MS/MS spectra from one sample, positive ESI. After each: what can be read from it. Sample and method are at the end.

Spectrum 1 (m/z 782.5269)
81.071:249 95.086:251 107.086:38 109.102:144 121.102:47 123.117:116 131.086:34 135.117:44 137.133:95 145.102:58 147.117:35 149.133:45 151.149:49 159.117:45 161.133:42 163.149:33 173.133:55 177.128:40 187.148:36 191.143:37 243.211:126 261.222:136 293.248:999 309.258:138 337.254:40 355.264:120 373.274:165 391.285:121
Fragments with one fitting formula: 173.133 C13H17+, 145.102 C11H13+, 137.133 C10H17+, 123.117 C9H15+, 109.102 C8H13+, 95.086 C7H11+, 81.071 C6H9+. No formula scored well. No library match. It comes off at 8.1 min.

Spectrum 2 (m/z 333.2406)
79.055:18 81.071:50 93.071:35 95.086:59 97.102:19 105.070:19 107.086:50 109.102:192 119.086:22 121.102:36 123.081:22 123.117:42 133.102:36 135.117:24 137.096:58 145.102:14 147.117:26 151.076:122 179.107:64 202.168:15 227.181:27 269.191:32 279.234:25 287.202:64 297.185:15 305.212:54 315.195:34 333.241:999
Fragments with one fitting formula: 147.117 C11H15+, 135.117 C10H15+, 133.102 C10H13+, 123.117 C9H15+, 123.081 C8H11O+, 121.102 C9H13+, 119.086 C9H11+, 109.102 C8H13+, 107.086 C8H11+, 105.070 C8H9+, 97.102 C7H13+, 95.086 C7H11+, 93.071 C7H9+, 81.071 C6H9+, 79.055 C6H7+. Formula candidates: C19H34NaO3+ (81% of fragment height). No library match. It comes off at 8.1 min.

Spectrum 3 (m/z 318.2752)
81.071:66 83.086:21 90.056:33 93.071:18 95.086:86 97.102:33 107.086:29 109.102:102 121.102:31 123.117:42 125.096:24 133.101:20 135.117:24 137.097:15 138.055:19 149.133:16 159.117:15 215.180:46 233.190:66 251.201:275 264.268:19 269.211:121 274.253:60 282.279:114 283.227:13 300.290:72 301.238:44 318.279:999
Fragments with one fitting formula: 125.096 C8H13O+, 123.117 C9H15+, 109.102 C8H13+, 107.086 C8H11+, 97.102 C7H13+, 95.086 C7H11+, 93.071 C7H9+, 90.056 C3H8NO2+, 83.086 C6H11+, 81.071 C6H9+. No formula scored well. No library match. It comes off at 8.2 min.

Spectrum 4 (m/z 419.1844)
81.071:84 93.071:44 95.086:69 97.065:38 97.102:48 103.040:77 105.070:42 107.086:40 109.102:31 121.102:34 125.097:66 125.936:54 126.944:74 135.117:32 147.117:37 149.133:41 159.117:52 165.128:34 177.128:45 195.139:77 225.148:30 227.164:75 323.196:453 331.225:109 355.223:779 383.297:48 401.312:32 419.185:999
Fragments with one fitting formula: 159.117 C12H15+, 149.133 C11H17+, 125.097 C8H13O+, 107.086 C8H11+, 105.070 C8H9+, 103.040 C4H7O3+, 97.102 C7H13+, 95.086 C7H11+, 93.071 C7H9+, 81.071 C6H9+. Formula candidates: C18H31N2O7S+ (88% of fragment height). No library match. It comes off at 8.3 min.

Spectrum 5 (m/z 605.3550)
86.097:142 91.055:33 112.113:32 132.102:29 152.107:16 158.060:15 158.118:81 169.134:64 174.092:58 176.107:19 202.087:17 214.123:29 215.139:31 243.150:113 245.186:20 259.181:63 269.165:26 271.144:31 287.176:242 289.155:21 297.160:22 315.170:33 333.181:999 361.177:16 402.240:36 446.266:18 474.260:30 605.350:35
Tentative composition C31H49N4O8+. It comes off at 8.1 min.
Fragment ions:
m/z 605.350 precursor
m/z 333.181 C18H25N2O4+
m/z 287.176 C17H23N2O2+
m/z 259.181 C16H23N2O+
m/z 243.150 C15H19N2O+
m/z 174.092 C11H12NO+
m/z 169.134 C9H17N2O+
m/z 158.118 C8H16NO2+
m/z 86.097 C5H12N+

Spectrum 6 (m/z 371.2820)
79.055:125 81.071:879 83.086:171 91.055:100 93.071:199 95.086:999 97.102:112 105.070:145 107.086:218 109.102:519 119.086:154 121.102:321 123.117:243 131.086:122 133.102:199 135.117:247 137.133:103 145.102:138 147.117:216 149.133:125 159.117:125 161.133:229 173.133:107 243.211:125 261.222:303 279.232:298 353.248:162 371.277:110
Tentative composition C21H39O5+. A better scan would help confirm this. It comes off at 8.4 min.
Fragment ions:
m/z 371.277 precursor
m/z 279.232 C18H31O2+ loss of C3H8O3
m/z 261.222 C18H29O+
m/z 243.211 C18H27+
m/z 173.133 C13H17+
m/z 161.133 C12H17+
m/z 159.117 C12H15+
m/z 149.133 C11H17+
m/z 147.117 C11H15+
m/z 145.102 C11H13+
m/z 137.133 C10H17+
m/z 135.117 C10H15+
m/z 133.102 C10H13+
m/z 131.086 C10H11+
m/z 123.117 C9H15+
m/z 121.102 C9H13+
m/z 119.086 C9H11+
m/z 109.102 C8H13+
m/z 107.086 C8H11+
m/z 105.070 C8H9+
m/z 97.102 C7H13+
m/z 95.086 C7H11+
m/z 93.071 C7H9+
m/z 91.055 C7H7+
m/z 83.086 C6H11+
m/z 81.071 C6H9+
m/z 79.055 C6H7+

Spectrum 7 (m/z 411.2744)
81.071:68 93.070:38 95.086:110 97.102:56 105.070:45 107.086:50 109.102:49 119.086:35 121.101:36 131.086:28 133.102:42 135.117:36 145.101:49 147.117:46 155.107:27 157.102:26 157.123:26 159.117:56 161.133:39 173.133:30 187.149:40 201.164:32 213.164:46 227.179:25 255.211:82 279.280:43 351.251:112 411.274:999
Tentative composition C23H39O6+. It comes off at 8.4 min.
Fragment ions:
m/z 411.274 precursor
m/z 213.164 C16H21+
m/z 201.164 C15H21+
m/z 187.149 C14H19+
m/z 173.133 C13H17+
m/z 161.133 C12H17+
m/z 159.117 C12H15+
m/z 157.123 C9H17O2+
m/z 157.102 C12H13+
m/z 155.107 C9H15O2+
m/z 147.117 C11H15+
m/z 145.101 C11H13+
m/z 135.117 C10H15+
m/z 133.102 C10H13+
m/z 131.086 C10H11+
m/z 121.101 C9H13+
m/z 119.086 C9H11+
m/z 109.102 C8H13+
m/z 107.086 C8H11+
m/z 105.070 C8H9+
m/z 97.102 C7H13+
m/z 95.086 C7H11+
m/z 93.070 C7H9+
m/z 81.071 C6H9+

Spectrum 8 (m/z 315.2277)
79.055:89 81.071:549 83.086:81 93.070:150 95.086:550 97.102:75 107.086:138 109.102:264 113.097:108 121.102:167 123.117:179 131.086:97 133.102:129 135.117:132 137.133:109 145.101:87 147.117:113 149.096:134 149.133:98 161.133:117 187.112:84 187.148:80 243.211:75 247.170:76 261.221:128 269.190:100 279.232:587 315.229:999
Tentative composition C19H32NaO2+. It comes off at 8.2 min.
Fragment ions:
m/z 315.229 precursor
m/z 279.232 C18H31O2+ loss of CHNa
m/z 261.221 C18H29O+ loss of CH3NaO
m/z 243.211 C18H27+ loss of CH5NaO2
m/z 187.148 C14H19+
m/z 161.133 C12H17+
m/z 149.133 C11H17+
m/z 149.096 C10H13O+
m/z 147.117 C11H15+
m/z 145.101 C11H13+
m/z 137.133 C10H17+
m/z 135.117 C10H15+
m/z 133.102 C10H13+
m/z 131.086 C10H11+
m/z 123.117 C9H15+
m/z 121.102 C9H13+
m/z 113.097 C7H13O+
m/z 109.102 C8H13+
m/z 107.086 C8H11+
m/z 97.102 C7H13+
m/z 95.086 C7H11+
m/z 93.070 C7H9+
m/z 83.086 C6H11+
m/z 81.071 C6H9+
m/z 79.055 C6H7+

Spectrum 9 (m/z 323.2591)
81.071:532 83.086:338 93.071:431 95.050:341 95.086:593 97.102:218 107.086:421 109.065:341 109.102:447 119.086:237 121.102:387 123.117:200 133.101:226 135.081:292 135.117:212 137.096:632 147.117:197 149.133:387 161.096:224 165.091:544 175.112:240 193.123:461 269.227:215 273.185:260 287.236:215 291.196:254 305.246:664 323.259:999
Composition C20H35O3+; not identified further. It comes off at 8.1 min.
Fragment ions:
m/z 323.259 precursor
m/z 269.227 C20H29+ loss of 3 H2O
m/z 193.123 C12H17O2+
m/z 175.112 C12H15O+
m/z 165.091 C10H13O2+
m/z 161.096 C11H13O+
m/z 149.133 C11H17+
m/z 147.117 C11H15+
m/z 137.096 C9H13O+
m/z 135.117 C10H15+
m/z 135.081 C9H11O+
m/z 133.101 C10H13+
m/z 123.117 C9H15+
m/z 121.102 C9H13+
m/z 119.086 C9H11+
m/z 109.102 C8H13+
m/z 109.065 C7H9O+
m/z 107.086 C8H11+
m/z 97.102 C7H13+
m/z 95.086 C7H11+
m/z 95.050 C6H7O+
m/z 93.071 C7H9+
m/z 83.086 C6H11+
m/z 81.071 C6H9+

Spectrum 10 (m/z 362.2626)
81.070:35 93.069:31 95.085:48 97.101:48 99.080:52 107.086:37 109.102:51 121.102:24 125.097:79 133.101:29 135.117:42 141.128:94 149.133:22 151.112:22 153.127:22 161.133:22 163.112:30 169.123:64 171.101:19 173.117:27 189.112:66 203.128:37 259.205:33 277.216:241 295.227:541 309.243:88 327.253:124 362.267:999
Fragments with one fitting formula: 135.117 C10H15+, 133.101 C10H13+, 125.097 C8H13O+, 109.102 C8H13+, 107.086 C8H11+, 97.101 C7H13+, 95.085 C7H11+, 93.069 C7H9+, 81.070 C6H9+. No formula scored well. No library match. It comes off at 8.3 min.

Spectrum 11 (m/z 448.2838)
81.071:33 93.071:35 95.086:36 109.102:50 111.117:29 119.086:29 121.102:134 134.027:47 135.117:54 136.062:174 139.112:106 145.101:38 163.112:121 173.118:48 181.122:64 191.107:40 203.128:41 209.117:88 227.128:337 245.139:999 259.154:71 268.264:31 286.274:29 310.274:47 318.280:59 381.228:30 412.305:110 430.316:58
Fragments with one fitting formula: 135.117 C10H15+, 121.102 C9H13+, 109.102 C8H13+. Formula candidates: C22H43NO6P+ (81% of fragment height). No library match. It comes off at 8.4 min.

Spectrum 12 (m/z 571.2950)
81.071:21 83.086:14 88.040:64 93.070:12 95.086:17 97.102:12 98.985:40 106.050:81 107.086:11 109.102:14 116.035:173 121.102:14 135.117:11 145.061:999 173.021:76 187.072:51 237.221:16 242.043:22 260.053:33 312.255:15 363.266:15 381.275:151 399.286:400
Fragments with one fitting formula: 145.061 C5H9N2O3+, 116.035 C4H6NO3+, 106.050 C3H8NO3+, 88.040 C3H6NO2+. No formula scored well. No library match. It comes off at 8.3 min.

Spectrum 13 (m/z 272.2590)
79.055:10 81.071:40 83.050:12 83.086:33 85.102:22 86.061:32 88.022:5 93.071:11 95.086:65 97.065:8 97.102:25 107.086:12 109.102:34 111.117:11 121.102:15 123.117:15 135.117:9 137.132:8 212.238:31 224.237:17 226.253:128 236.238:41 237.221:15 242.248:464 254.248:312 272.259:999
[M+H]+ of C16H33NO2; a weak lead is 3-dehydrohexadecasphinganine, CCCCCCCCCCCCCC(=O)C(N)CO or something close to it. It comes off at 8.4 min.
Fragment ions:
m/z 272.259 precursor
m/z 254.248 C16H32NO+ loss of H2O
m/z 242.248 C15H32NO+ loss of CH2O
m/z 236.238 C16H30N+ loss of 2 H2O
m/z 226.253 C15H32N+ loss of CH2O2
m/z 212.238 C14H30N+ loss of C2H4O2
m/z 109.102 C8H13+
m/z 97.102 C7H13+
m/z 95.086 C7H11+
m/z 86.061 C4H8NO+
m/z 85.102 C6H13+
m/z 83.086 C6H11+
m/z 81.071 C6H9+
Chance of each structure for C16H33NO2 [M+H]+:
3-dehydrohexadecasphinganine, CCCCCCCCCCCCCC(=O)C(N)CO (56%)
other (44%)

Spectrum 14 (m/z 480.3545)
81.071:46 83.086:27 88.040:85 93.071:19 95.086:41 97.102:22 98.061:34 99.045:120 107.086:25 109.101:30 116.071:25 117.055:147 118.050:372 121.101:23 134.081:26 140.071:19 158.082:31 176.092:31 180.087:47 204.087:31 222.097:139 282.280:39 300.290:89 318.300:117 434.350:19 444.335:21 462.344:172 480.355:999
Tentative composition C24H50NO8+. It comes off at 8.4 min.
Fragment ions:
m/z 480.355 precursor
m/z 462.344 C24H48NO7+ loss of H2O
m/z 444.335 C24H46NO6+ loss of 2 H2O
m/z 434.350 C23H48NO6+ loss of CH2O2
m/z 318.300 C18H40NO3+
m/z 300.290 C18H38NO2+
m/z 282.280 C18H36NO+
m/z 222.097 C8H16NO6+
m/z 204.087 C8H14NO5+
m/z 180.087 C6H14NO5+
m/z 176.092 C7H14NO4+
m/z 158.082 C7H12NO3+
m/z 140.071 C7H10NO2+
m/z 134.081 C5H12NO3+
m/z 121.101 C9H13+
m/z 118.050 C4H8NO3+
m/z 117.055 C5H9O3+
m/z 116.071 C5H10NO2+
m/z 109.101 C8H13+
m/z 107.086 C8H11+
m/z 99.045 C5H7O2+
m/z 98.061 C5H8NO+
m/z 97.102 C7H13+
m/z 95.086 C7H11+
m/z 93.071 C7H9+
m/z 88.040 C3H6NO2+
m/z 83.086 C6H11+
m/z 81.071 C6H9+

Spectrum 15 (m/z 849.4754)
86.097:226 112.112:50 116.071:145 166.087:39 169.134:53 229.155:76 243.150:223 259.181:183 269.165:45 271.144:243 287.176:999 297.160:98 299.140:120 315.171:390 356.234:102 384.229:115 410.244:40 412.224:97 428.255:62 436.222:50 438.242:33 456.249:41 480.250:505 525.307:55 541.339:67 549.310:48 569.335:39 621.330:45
Tentative composition C45H65N6O10+. It comes off at 8.4 min.
Fragment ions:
m/z 621.330 C34H45N4O7+
m/z 480.250 C27H34N3O5+
m/z 428.255 C24H34N3O4+
m/z 412.224 C23H30N3O4+
m/z 384.229 C22H30N3O3+
m/z 356.234 C21H30N3O2+
m/z 315.171 C18H23N2O3+
m/z 299.140 C17H19N2O3+
m/z 297.160 C18H21N2O2+
m/z 287.176 C17H23N2O2+
m/z 271.144 C16H19N2O2+
m/z 269.165 C17H21N2O+
m/z 259.181 C16H23N2O+
m/z 243.150 C15H19N2O+
m/z 229.155 C11H21N2O3+
m/z 169.134 C9H17N2O+
m/z 116.071 C5H10NO2+
m/z 112.112 C7H14N+
m/z 86.097 C5H12N+

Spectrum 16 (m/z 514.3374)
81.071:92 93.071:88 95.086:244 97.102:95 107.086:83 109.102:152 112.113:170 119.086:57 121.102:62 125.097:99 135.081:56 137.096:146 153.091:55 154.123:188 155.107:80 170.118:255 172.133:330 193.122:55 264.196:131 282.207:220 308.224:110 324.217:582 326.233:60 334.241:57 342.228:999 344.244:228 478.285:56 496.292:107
Formula candidates: C27H48NO8+ (96% of fragment height). Under C27H48NO8+: peaks explained: 344.244 C18H34NO5+, 342.228 C18H32NO5+, 326.233 C18H32NO4+, 324.217 C18H30NO4+, 308.224 C18H30NO3+, 282.207 C16H28NO3+, 264.196 C16H26NO2+, 193.122 C12H17O2+, 172.133 C9H18NO2+, 170.118 C9H16NO2+, 155.107 C9H15O2+, 154.123 C9H16NO+, 153.091 C9H13O2+, 137.096 C9H13O+, 135.081 C9H11O+, 125.097 C8H13O+, 121.102 C9H13+, 119.086 C9H11+, 112.113 C7H14N+, 109.102 C8H13+, 107.086 C8H11+, 97.102 C7H13+, 95.086 C7H11+, 93.071 C7H9+, 81.071 C6H9+. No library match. It comes off at 8.3 min.

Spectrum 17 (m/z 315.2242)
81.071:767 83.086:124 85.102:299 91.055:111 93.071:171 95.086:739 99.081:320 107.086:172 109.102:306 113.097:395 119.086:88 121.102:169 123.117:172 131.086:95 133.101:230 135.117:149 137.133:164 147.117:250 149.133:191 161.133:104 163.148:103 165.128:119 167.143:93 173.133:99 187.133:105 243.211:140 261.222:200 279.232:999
Fragments with one fitting formula: 113.097 C7H13O+, 109.102 C8H13+, 107.086 C8H11+, 99.081 C6H11O+, 95.086 C7H11+, 93.071 C7H9+, 91.055 C7H7+, 85.102 C6H13+, 83.086 C6H11+, 81.071 C6H9+. No formula scored well. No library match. It comes off at 8.3 min.

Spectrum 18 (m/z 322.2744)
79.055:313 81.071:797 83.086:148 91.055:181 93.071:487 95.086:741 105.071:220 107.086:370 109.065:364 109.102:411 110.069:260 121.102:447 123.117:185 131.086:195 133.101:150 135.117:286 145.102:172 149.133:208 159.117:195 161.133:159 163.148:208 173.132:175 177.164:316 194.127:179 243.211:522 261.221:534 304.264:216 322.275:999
A weak lead: NAE 18:3, C20H35NO2, [M+H]+. It comes off at 8.4 min.
Fragment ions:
m/z 322.275 precursor
m/z 304.264 C20H34NO+ loss of H2O
m/z 261.221 C18H29O+ loss of C2H7NO
m/z 243.211 C18H27+ loss of C2H9NO2
m/z 177.164 C13H21+
m/z 173.132 C13H17+
m/z 163.148 C12H19+
m/z 161.133 C12H17+
m/z 159.117 C12H15+
m/z 149.133 C11H17+
m/z 145.102 C11H13+
m/z 135.117 C10H15+
m/z 133.101 C10H13+
m/z 131.086 C10H11+
m/z 123.117 C9H15+
m/z 121.102 C9H13+
m/z 109.102 C8H13+
m/z 109.065 C7H9O+
m/z 107.086 C8H11+
m/z 105.071 C8H9+
m/z 95.086 C7H11+
m/z 93.071 C7H9+
m/z 91.055 C7H7+
m/z 83.086 C6H11+
m/z 81.071 C6H9+
m/z 79.055 C6H7+

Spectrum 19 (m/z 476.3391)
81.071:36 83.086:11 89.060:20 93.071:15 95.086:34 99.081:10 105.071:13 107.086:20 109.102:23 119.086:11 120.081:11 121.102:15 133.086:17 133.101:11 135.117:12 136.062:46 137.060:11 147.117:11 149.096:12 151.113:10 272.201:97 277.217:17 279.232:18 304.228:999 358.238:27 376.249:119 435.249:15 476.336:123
Formula candidates: C28H46NO5+ (92% of fragment height). Under C28H46NO5+: fragment formulas: 376.249 C22H34NO4+, 304.228 C19H30NO2+, 272.201 C18H26NO+. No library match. It comes off at 8.1 min.

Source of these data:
Source: Mus musculus
Mass spectrometer: Q Exactive
Study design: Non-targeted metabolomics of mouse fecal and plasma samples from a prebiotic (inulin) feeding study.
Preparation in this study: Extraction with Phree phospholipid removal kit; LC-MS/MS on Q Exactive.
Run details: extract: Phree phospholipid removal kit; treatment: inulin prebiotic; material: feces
Data set: Plasma and Fecal Samples
